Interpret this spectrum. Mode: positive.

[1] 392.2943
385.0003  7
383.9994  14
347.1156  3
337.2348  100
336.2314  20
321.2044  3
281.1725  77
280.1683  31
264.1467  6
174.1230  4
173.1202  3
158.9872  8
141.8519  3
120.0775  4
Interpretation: The ion is C27H38NO+. This scan alone may not settle the call. Some main peaks are unassigned, so the spectrum may be mixed. Elutes at 21.7 min.

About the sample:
Source given for the study: environmental samples
MS platform: Q Exactive
Preparation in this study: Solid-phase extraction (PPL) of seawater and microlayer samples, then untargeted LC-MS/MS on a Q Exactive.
Extract: solid-phase extraction (PPL)
Material: dissolved organic matter
Setting: seaspray mesocosm
Dataset: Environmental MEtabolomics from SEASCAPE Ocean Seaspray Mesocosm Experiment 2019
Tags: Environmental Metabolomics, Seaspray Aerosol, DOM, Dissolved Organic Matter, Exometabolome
